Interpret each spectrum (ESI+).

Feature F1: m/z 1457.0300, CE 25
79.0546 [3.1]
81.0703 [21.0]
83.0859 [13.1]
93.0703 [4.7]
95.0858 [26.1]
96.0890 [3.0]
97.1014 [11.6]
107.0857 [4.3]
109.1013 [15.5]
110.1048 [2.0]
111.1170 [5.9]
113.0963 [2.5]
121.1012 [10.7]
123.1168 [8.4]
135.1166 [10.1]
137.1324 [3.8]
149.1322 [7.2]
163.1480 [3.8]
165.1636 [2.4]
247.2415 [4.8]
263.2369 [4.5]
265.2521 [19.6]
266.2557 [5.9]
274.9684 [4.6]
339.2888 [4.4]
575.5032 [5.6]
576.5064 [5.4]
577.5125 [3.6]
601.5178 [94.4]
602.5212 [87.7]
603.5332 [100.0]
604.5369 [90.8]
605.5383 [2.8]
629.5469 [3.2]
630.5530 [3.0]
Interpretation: The ion is C81H149O17P2+. The selected precursor is its M+1 isotope peak. RT = 16.7 min

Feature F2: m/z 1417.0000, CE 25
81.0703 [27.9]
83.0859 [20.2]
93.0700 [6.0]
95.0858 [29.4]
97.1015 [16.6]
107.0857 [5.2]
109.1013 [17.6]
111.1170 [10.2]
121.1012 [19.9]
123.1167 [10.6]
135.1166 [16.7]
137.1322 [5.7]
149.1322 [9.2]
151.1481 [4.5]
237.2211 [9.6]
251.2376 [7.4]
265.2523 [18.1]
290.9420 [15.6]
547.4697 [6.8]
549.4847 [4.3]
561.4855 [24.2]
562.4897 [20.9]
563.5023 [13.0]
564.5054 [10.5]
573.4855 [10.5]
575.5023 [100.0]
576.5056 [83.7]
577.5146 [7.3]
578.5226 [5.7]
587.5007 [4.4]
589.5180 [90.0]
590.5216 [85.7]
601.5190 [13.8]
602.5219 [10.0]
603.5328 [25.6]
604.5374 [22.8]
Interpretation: Low-mass fragments fit 149.1322 C11H17+, 137.1322 C10H17+, 135.1166 C10H15+, 123.1167 C9H15+, 121.1012 C9H13+, 111.1170 C8H15+, 109.1013 C8H13+, 107.0857 C8H11+, 97.1015 C7H13+, 95.0858 C7H11+, 93.0700 C7H9+, 83.0859 C6H11+, 81.0703 C6H9+. RT = 16.7 min

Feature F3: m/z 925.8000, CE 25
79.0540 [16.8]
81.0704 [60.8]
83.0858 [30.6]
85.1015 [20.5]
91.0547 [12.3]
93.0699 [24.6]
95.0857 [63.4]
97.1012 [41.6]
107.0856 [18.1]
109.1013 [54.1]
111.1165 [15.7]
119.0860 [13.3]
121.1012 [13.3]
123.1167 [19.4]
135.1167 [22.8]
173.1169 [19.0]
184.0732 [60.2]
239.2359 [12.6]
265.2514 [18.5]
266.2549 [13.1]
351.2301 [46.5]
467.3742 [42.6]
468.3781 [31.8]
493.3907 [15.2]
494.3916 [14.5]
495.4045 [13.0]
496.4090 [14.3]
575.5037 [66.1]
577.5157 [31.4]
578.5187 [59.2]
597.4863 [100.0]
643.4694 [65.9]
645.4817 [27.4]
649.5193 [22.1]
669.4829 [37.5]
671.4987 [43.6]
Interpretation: Low-mass fragments fit 135.1167 C10H15+, 123.1167 C9H15+, 121.1012 C9H13+, 119.0860 C9H11+, 111.1165 C8H15+, 109.1013 C8H13+, 107.0856 C8H11+, 97.1012 C7H13+, 95.0857 C7H11+, 93.0699 C7H9+, 91.0547 C7H7+, 85.1015 C6H13+, 83.0858 C6H11+, 81.0704 C6H9+, 79.0540 C6H7+. RT = 16.7 min

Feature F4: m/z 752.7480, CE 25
81.0703 [2.4]
88.1123 [2.2]
95.0856 [3.0]
292.2984 [3.9]
310.3103 [7.2] [C20H40NO+]
320.3303 [11.0]
321.3140 [3.6]
328.3204 [6.6] [C20H42NO2+]
338.3410 [18.8] [C22H44NO+]
348.3634 [2.4]
356.3517 [16.0] [C22H46NO2+]
366.3745 [4.0] [C24H48NO+]
374.3617 [5.7]
384.3829 [3.2]
396.4204 [6.2] [C26H54NO+]
716.7264 [12.4] [C48H94NO2+ (loss of 2 H2O)]
734.7372 [100.0] [C48H96NO3+ (loss of H2O)]
752.7481 [19.7] [C48H98NO4+ precursor]
Interpretation: Tentatively the lipid Cer 48:0;O3 (C48H97NO4, [M+H]+). Estimated probability 0.60. RT = 16.7 min

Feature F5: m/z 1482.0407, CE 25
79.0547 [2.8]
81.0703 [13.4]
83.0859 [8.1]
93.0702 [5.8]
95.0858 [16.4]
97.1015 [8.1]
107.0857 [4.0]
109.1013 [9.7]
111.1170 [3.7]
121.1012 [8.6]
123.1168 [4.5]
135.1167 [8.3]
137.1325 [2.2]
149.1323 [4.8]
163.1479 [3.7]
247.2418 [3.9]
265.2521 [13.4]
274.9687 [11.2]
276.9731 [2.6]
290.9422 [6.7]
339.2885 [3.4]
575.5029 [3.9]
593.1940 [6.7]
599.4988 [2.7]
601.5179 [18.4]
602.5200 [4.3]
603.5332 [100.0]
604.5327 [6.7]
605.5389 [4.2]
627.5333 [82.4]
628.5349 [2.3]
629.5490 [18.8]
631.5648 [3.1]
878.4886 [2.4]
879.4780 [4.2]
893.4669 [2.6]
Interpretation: Low-mass fragments fit 135.1167 C10H15+, 121.1012 C9H13+, 109.1013 C8H13+, 97.1015 C7H13+, 95.0858 C7H11+, 93.0702 C7H9+, 83.0859 C6H11+, 81.0703 C6H9+. RT = 16.9 min

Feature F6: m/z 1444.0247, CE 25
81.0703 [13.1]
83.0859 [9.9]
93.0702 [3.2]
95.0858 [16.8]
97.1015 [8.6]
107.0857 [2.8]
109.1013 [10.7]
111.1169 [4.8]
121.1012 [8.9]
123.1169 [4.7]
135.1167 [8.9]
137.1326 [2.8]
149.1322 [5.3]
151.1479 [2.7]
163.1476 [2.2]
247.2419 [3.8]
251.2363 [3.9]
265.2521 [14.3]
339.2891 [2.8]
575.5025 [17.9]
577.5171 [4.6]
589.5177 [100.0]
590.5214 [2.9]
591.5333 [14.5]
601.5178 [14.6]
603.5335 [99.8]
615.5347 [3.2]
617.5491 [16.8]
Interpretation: Low-mass fragments fit 149.1322 C11H17+, 135.1167 C10H15+, 121.1012 C9H13+, 109.1013 C8H13+, 97.1015 C7H13+, 95.0858 C7H11+, 83.0859 C6H11+, 81.0703 C6H9+. RT = 17.0 min

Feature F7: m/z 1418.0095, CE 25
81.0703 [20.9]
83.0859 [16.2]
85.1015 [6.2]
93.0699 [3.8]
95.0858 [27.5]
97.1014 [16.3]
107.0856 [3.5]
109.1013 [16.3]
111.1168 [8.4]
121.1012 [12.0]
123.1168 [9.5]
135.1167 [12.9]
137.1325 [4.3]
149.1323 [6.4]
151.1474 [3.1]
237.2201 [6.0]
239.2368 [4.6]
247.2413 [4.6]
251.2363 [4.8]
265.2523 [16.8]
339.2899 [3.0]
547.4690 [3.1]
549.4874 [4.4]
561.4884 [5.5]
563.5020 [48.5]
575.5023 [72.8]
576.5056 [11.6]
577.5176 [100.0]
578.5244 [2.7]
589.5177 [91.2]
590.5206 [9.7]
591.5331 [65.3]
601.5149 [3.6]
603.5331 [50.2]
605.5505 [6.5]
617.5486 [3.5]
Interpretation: Low-mass fragments fit 149.1323 C11H17+, 135.1167 C10H15+, 123.1168 C9H15+, 121.1012 C9H13+, 111.1168 C8H15+, 109.1013 C8H13+, 97.1014 C7H13+, 95.0858 C7H11+, 85.1015 C6H13+, 83.0859 C6H11+, 81.0703 C6H9+. RT = 17.0 min

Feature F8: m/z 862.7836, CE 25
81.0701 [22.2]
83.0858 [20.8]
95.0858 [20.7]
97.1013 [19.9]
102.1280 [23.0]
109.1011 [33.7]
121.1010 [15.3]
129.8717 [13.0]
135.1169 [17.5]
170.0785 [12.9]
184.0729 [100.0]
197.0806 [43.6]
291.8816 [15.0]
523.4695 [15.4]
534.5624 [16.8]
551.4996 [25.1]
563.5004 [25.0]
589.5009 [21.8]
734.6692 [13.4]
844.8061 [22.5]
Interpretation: Low-mass fragments fit 135.1169 C10H15+, 121.1010 C9H13+, 109.1011 C8H13+, 102.1280 C6H16N+, 97.1013 C7H13+, 95.0858 C7H11+, 83.0858 C6H11+, 81.0701 C6H9+. RT = 17.0 min

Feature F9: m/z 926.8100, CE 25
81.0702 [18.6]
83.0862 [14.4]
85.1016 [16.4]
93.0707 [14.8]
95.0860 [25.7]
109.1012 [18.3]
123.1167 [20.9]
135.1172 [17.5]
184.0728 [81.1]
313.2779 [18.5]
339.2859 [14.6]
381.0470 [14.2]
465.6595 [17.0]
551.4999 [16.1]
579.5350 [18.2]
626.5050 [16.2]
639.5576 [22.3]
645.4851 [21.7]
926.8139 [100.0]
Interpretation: Low-mass fragments fit 135.1172 C10H15+, 123.1167 C9H15+, 109.1012 C8H13+, 95.0860 C7H11+, 85.1016 C6H13+, 81.0702 C6H9+. RT = 17.0 min

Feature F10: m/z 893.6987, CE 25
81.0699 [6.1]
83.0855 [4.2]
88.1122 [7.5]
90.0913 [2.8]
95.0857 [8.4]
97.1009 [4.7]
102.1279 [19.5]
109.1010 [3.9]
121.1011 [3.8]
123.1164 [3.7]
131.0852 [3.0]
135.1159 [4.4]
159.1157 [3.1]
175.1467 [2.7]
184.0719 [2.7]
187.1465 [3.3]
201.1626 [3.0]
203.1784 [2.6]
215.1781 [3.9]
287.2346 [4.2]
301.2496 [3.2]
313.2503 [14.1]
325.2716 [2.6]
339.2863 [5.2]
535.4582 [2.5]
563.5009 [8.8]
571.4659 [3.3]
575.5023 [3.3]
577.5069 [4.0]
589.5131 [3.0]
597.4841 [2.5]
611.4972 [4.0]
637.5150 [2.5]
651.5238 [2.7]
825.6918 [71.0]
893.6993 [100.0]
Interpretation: Low-mass fragments fit 123.1164 C9H15+, 121.1011 C9H13+, 109.1010 C8H13+, 102.1279 C6H16N+, 97.1009 C7H13+, 95.0857 C7H11+, 88.1122 C5H14N+, 83.0855 C6H11+, 81.0699 C6H9+. RT = 17.0 min

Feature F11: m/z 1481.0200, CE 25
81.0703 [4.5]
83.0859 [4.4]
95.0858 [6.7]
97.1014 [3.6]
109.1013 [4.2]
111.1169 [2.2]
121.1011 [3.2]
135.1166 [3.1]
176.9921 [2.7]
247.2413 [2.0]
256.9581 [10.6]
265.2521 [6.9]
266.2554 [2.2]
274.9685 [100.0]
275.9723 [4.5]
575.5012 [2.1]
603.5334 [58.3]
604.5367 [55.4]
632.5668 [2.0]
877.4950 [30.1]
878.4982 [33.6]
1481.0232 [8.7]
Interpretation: Tentative composition C81H150NaO17P2+. The selected precursor is its M+1 isotope peak. RT = 17.0 min

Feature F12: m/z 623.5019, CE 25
79.0547 [9.4] [C6H7+]
81.0703 [17.3] [C6H9+]
83.0859 [8.6] [C6H11+]
85.1016 [11.0] [C6H13+]
91.0546 [12.4] [C7H7+]
93.0702 [11.2] [C7H9+]
95.0858 [20.8] [C7H11+]
97.1015 [6.1] [C7H13+]
105.0701 [9.3] [C8H9+]
107.0857 [6.7] [C8H11+]
109.1014 [12.7] [C8H13+]
117.0700 [8.0] [C9H9+]
119.0856 [9.1] [C9H11+]
121.1013 [5.8] [C9H13+]
123.1168 [5.8] [C9H15+]
129.0697 [4.1] [C10H9+]
131.0854 [10.2] [C10H11+]
133.1010 [7.0] [C10H13+]
135.1167 [3.6] [C10H15+]
137.1325 [2.5] [C10H17+]
143.0853 [4.2] [C11H11+]
145.1010 [7.8] [C11H13+]
147.1166 [3.4] [C11H15+]
157.1010 [3.2] [C12H13+]
159.1166 [6.1] [C12H15+]
161.1322 [3.1] [C12H17+]
169.1007 [2.7] [C13H13+]
171.1165 [3.7] [C13H15+]
173.1322 [3.8] [C13H17+]
185.1321 [3.1] [C14H17+]
199.1480 [2.4] [C15H19+]
201.1632 [3.6] [C15H21+]
239.2364 [6.9] [C16H31O+]
293.2260 [4.4] [C22H29+]
313.2730 [16.2] [C19H37O3+]
623.5020 [100.0] [C41H67O4+ precursor]
Interpretation: Tentative composition C41H67O4+. RT = 17.0 min

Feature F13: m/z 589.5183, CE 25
79.0548 [1.9] [C6H7+]
81.0703 [16.0] [C6H9+]
83.0859 [13.9] [C6H11+]
85.0654 [1.3] [C5H9O+]
85.1016 [2.1] [C6H13+]
93.0702 [3.8] [C7H9+]
95.0858 [20.9] [C7H11+]
97.0650 [1.1] [C6H9O+]
97.1014 [12.4] [C7H13+]
99.0808 [1.2] [C6H11O+]
107.0857 [3.5] [C8H11+]
109.1013 [11.1] [C8H13+]
111.0807 [1.5] [C7H11O+]
111.1170 [6.4] [C8H15+]
113.0960 [1.0] [C7H13O+]
121.1012 [12.5] [C9H13+]
123.1168 [5.9] [C9H15+]
125.1323 [1.2] [C9H17+]
135.1167 [11.7] [C10H15+]
137.1323 [3.5] [C10H17+]
139.1113 [1.0] [C9H15O+]
149.1323 [6.2] [C11H17+]
151.1480 [2.6] [C11H19+]
153.1272 [1.5] [C10H17O+]
163.1476 [2.8] [C12H19+]
165.1638 [1.6] [C12H21+]
177.1634 [1.4] [C13H21+]
191.1786 [0.8]
233.2258 [3.0] [C17H29+]
237.2212 [1.0] [C16H29O+]
247.2414 [2.4] [C18H31+]
251.2363 [7.3] [C17H31O+]
265.2519 [7.5] [C18H33O+]
279.2670 [0.9]
339.2888 [0.9] [C21H39O3+]
589.5176 [100.0] [C38H69O4+ precursor]
Interpretation: Tentative composition C38H69O4+. RT = 17.1 min

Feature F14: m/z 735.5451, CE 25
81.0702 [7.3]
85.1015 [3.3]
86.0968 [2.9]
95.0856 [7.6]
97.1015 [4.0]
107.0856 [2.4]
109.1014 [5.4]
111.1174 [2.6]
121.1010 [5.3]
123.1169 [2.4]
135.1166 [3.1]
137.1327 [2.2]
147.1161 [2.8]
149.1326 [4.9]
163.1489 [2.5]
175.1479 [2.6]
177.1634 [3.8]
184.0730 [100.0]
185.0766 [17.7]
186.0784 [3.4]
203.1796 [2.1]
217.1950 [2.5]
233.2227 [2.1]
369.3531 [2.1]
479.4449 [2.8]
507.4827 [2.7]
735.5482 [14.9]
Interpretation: Low-mass fragments fit 121.1010 C9H13+, 109.1014 C8H13+, 95.0856 C7H11+, 81.0702 C6H9+. RT = 17.1 min

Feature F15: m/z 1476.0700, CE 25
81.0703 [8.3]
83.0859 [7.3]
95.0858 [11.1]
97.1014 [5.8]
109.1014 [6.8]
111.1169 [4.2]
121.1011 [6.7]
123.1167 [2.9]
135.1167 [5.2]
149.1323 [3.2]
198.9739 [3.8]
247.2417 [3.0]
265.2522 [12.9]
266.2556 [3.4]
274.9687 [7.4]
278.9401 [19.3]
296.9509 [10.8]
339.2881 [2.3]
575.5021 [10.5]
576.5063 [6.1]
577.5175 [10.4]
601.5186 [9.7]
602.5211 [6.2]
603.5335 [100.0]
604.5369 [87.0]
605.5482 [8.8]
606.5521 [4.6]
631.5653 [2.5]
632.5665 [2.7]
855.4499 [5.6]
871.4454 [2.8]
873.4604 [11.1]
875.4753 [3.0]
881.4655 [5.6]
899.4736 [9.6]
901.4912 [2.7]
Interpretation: Tentative composition C81H154NO17P2+. The selected precursor is its M+1 isotope peak. RT = 17.1 min

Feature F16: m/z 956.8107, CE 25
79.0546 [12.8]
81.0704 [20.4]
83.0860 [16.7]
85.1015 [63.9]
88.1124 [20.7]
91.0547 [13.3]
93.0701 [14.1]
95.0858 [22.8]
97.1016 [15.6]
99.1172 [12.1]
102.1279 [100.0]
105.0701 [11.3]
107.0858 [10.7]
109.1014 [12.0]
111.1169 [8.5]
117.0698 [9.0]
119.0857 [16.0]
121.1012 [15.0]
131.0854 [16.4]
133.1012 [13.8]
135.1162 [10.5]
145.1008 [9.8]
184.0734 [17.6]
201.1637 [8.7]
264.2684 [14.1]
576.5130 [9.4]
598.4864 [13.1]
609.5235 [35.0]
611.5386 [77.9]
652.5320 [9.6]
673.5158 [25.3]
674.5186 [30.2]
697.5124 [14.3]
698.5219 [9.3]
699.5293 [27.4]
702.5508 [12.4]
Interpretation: Low-mass fragments fit 145.1008 C11H13+, 133.1012 C10H13+, 131.0854 C10H11+, 121.1012 C9H13+, 119.0857 C9H11+, 117.0698 C9H9+, 111.1169 C8H15+, 109.1014 C8H13+, 107.0858 C8H11+, 105.0701 C8H9+, 102.1279 C6H16N+, 99.1172 C7H15+, 97.1016 C7H13+, 95.0858 C7H11+, 93.0701 C7H9+, 91.0547 C7H7+, 88.1124 C5H14N+, 85.1015 C6H13+, 83.0860 C6H11+, 81.0704 C6H9+, 79.0546 C6H7+. RT = 17.1 min

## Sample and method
Species: Homo sapiens
Mass spectrometer: ABI Sciex 6600 TripleTOF
This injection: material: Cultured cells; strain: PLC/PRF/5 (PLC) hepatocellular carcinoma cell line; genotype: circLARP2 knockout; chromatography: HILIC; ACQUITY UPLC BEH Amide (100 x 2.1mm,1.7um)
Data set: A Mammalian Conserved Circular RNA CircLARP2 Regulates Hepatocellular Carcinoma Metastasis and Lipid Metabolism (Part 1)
